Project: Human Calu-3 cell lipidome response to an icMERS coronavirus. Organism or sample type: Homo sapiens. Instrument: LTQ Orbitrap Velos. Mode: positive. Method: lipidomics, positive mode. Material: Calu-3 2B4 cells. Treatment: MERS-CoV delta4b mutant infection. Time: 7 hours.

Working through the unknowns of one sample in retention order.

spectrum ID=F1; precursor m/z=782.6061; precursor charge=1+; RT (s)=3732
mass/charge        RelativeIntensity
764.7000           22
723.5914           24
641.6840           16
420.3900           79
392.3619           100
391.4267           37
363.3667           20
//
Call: The ion is C45H85NO7P+. This scan alone may not settle the call.

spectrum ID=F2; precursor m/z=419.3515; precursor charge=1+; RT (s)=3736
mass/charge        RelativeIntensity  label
322.3467           54
321.3351           5
149.0234           21
125.0956           6                  C8H13O+
109.1014           4                  C8H13+
107.0490           100                C7H7O+
97.1010            4                  C7H13+
95.0856            9                  C7H11+
//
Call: [M+H]+ of C27H46O3; a weak lead is octadecyl 3-(4-hydroxyphenyl)propanoate, CCCCCCCCCCCCCCCCCCOC(=O)CCc1ccc(O)cc1 or something close to it. (p = 0.56).
Possible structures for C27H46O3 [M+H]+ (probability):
  octadecyl 3-(4-hydroxyphenyl)propanoate, CCCCCCCCCCCCCCCCCCOC(=O)CCc1ccc(O)cc1 56%
  decyl 3-(3,5-ditert-butyl-4-hydroxyphenyl)propanoate, CCCCCCCCCCOC(=O)CCc1cc(C(C)(C)C)c(O)c(C(C)(C)C)c1 4%
  none of these 40%

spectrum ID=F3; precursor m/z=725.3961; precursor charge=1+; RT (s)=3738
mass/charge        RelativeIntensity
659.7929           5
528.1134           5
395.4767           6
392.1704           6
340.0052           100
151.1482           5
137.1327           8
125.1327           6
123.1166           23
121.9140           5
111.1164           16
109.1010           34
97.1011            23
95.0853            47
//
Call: Low-mass fragments fit 151.1482 C11H19+, 137.1327 C10H17+, 125.1327 C9H17+, 123.1166 C9H15+, 111.1164 C8H15+, 109.1010 C8H13+, 97.1011 C7H13+, 95.0853 C7H11+.

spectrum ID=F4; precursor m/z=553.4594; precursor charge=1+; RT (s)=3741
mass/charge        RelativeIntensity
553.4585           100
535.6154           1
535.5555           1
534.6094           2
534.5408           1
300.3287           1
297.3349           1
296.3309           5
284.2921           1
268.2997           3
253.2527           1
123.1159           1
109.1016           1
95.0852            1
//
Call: The ion is C35H62NaO3+. Another ion of the same compound would help confirm this.

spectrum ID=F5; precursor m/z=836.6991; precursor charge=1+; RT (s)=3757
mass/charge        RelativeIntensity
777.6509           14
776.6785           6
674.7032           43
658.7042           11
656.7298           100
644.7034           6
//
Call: The ion is C50H94NO8+. This scan alone may not settle the call. Much of the strong signal is not assigned to this ion.

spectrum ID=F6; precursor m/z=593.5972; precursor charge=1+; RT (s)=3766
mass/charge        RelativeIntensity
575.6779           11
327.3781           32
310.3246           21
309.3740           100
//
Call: Tentative composition C38H77N2O2+. This scan alone may not settle the call. Much of the strong signal is not assigned to this ion.

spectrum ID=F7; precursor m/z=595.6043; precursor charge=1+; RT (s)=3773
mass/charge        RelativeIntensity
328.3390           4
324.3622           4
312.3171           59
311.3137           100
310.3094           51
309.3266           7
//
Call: Tentative composition C38H77N2O2+. What was isolated is the M+2 isotope of that ion.

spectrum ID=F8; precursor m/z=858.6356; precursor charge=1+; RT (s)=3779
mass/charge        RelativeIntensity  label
840.7234           11
474.4506           100                C28H60NO4+
385.3304           19                 C23H45O4+
//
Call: A weak lead: PE 46:6, C51H90NO8P, [M+H-H2O]+. (p = 0.56)
